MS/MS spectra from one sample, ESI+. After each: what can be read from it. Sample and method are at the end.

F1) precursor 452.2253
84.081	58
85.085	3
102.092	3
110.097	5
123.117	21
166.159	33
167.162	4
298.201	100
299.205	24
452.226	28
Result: [M+Na]+ of C21H35NO8; best candidate, uncertain: COC(=O)CCC(=O)OCCN1C(C)(C)CC(OC(=O)CCC(=O)OC)CC1(C)C. Retention time: 157 s.
Fragment ions: 84.081 C5H10N+; 110.097 C7H12N+; 166.159 C11H20N+; 452.226 precursor
Chance of each structure for C21H35NO8 [M+Na]+: 0.52 COC(=O)CCC(=O)OCCN1C(C)(C)CC(OC(=O)CCC(=O)OC)CC1(C)C; 0.48 something else

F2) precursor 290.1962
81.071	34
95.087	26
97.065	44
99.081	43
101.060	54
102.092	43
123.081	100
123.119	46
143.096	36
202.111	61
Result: Likely formula C14H27NO5 ([M+H]+, ion C14H28NO5+). Likely class: Carboxylic acids and derivatives. A better scan would help confirm this. Retention time: 158 s.
Fragment ions: 97.065 C6H9O+ loss of C8H19NO4; 99.081 C6H11O+ loss of C8H17NO4; 101.060 C5H9O2+ loss of C9H19NO3; 102.092 C5H12NO+ loss of C9H16O4; 123.081 C8H11O+ loss of C6H17NO4

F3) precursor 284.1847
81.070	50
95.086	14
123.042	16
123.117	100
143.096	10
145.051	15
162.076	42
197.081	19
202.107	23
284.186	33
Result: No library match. Candidate ion formulas, none certain: C15H26NO4+, score 0.31. By mass alone: 95.086 C7H11+, 81.070 C6H9+. Retention time: 155 s.

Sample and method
Listed for the study as a whole: Homo sapiens, environmental samples
MS platform: Orbitrap (Q-Exactive)
Study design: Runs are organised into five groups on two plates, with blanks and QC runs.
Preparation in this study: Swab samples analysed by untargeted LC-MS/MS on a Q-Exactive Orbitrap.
Material: swab
MassIVE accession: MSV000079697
